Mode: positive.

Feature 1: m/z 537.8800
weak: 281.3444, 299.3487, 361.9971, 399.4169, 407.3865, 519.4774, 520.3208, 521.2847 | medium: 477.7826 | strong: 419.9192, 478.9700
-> Likely inorganic or metal-containing ion. This scan alone may not settle the call. Retention 1475 s.

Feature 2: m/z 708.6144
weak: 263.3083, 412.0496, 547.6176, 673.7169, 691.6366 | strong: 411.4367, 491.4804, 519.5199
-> Composition C43H82NO6+; not identified further. This scan alone may not settle the call. Retention 1477 s.

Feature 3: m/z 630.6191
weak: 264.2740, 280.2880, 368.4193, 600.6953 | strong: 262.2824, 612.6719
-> Composition C42H80NO2+; not identified further. This scan alone may not settle the call. Much of the strong signal is not assigned to this ion. Retention 1477 s.

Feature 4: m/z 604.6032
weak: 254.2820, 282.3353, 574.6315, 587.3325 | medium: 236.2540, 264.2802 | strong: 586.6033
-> Composition C40H78NO2+; not identified further. This scan alone may not settle the call. Much of the strong signal is not assigned to this ion. Retention 1478 s.

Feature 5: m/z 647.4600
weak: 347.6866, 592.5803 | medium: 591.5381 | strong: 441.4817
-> Tentative composition C42H64O3P+. This scan alone may not settle the call. Retention 1480 s.

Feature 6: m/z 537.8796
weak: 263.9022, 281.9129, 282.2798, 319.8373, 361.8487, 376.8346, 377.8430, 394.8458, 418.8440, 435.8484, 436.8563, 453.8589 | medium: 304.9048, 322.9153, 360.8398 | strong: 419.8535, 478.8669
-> Likely inorganic or metal-containing ion. Retention 1483 s.

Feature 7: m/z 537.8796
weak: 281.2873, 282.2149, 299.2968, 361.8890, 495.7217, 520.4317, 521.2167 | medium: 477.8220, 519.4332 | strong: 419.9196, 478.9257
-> Likely inorganic or metal-containing ion. Retention 1484 s.

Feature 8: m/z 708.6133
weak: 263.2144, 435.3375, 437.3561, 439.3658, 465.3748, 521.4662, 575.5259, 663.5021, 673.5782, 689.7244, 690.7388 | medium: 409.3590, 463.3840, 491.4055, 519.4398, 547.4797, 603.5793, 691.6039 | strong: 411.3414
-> Composition C43H82NO6+; not identified further. Retention 1487 s.

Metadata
Organism: Homo sapiens
Acquired on: LTQ Velos ETD
Sample: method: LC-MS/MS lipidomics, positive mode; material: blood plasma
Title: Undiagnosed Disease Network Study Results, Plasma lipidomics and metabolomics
Tags: metabolomics, lipidomics, rare disease, undiagnosed diseases, plasma
